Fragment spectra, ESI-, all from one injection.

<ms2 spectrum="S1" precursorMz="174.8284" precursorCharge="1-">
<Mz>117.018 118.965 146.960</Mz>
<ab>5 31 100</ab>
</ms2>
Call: Reads as inorganic or metal-containing ion. The spectrum may be mixed. It comes off at 2.6 min. Collision energy 40.

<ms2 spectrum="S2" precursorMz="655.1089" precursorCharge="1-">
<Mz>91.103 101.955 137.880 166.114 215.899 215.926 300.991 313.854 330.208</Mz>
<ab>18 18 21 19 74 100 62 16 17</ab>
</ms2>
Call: Reads as inorganic or metal-containing ion. It comes off at 2.6 min. Collision energy 40.

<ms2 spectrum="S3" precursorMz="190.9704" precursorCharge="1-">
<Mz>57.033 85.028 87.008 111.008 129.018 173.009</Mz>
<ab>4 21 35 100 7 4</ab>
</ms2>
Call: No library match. Formula: undetermined. The spectrum may be mixed. It comes off at 2.3 min. Collision energy 40.

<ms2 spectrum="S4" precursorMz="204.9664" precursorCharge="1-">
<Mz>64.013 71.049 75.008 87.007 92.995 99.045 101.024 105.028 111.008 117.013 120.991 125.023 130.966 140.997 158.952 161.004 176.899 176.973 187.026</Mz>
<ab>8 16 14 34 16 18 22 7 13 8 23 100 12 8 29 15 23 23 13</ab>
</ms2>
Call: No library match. Formula: undetermined. The spectrum may be mixed. It comes off at 3.1 min. Collision energy 40.

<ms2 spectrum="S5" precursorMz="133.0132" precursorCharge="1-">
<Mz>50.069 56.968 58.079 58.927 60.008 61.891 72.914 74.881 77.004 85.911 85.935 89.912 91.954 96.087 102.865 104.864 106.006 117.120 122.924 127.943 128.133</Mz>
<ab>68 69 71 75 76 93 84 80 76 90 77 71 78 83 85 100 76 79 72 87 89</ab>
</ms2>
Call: Reads as inorganic or metal-containing ion. It comes off at 2.3 min. Collision energy 40.

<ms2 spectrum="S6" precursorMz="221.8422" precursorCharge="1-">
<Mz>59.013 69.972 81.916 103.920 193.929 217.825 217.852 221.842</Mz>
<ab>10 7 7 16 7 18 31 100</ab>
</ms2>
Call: Reads as inorganic or metal-containing ion. The spectrum may be mixed. It comes off at 2.5 min. Collision energy 40.

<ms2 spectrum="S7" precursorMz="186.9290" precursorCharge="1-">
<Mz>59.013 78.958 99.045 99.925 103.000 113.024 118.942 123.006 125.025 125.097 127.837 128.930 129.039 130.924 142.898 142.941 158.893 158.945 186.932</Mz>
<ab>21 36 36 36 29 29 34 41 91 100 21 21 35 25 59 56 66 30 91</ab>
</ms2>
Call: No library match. Formula: undetermined. The spectrum may be mixed. It comes off at 2.4 min. Collision energy 40.

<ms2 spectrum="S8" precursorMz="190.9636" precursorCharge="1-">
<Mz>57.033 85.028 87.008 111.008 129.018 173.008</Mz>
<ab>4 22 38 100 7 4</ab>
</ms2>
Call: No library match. Formula: undetermined. The spectrum may be mixed. It comes off at 2.2 min. Collision energy 40.

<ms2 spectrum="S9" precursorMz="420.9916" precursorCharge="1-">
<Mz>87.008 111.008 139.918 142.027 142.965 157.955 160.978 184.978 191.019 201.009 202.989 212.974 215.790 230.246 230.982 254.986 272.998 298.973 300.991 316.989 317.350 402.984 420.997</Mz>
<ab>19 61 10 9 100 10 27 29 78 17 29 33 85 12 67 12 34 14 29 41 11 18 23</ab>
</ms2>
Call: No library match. Formula: undetermined. It comes off at 2.3 min. Collision energy 40.

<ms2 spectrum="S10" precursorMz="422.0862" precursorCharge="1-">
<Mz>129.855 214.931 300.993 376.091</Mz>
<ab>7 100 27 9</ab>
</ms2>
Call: Reads as inorganic or metal-containing ion. It comes off at 2.5 min. Collision energy 40.

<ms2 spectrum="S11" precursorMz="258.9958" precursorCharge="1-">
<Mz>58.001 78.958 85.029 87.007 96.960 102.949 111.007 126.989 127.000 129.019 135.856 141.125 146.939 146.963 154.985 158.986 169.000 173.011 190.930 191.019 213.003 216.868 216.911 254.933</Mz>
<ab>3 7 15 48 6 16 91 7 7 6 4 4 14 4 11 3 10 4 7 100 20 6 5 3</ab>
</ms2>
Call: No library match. Formula: undetermined. The spectrum may be mixed. It comes off at 2.3 min. Collision energy 40.

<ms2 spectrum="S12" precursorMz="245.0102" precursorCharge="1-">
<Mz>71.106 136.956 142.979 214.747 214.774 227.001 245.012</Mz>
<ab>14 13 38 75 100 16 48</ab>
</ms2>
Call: Reads as inorganic or metal-containing ion. The spectrum may be mixed. It comes off at 3.0 min. Collision energy 40.

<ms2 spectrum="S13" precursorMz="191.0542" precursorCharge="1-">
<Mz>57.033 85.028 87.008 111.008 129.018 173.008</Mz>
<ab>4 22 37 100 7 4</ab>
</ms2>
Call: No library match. Formula: undetermined. The spectrum may be mixed. It comes off at 2.3 min. Collision energy 40.

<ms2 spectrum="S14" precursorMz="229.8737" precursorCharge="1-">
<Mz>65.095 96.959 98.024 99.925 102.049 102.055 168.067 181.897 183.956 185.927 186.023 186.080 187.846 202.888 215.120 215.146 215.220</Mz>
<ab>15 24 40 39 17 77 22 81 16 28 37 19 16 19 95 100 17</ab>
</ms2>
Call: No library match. Formula: undetermined. The spectrum may be mixed. It comes off at 3.0 min. Collision energy 40.

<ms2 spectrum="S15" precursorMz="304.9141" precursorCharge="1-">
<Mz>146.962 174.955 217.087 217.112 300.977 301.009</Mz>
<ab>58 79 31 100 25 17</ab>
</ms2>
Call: Reads as inorganic or metal-containing ion. This scan alone may not settle the call. It comes off at 2.5 min. Collision energy 40.

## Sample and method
Sample origin: Triticum aestivum
MS platform: Thermo Q Exactive HF-X Orbitrap
Material: grain
Extract: 80% methanol
Strain: Zhengmai 7698
Method: negative polarity, C18
Sample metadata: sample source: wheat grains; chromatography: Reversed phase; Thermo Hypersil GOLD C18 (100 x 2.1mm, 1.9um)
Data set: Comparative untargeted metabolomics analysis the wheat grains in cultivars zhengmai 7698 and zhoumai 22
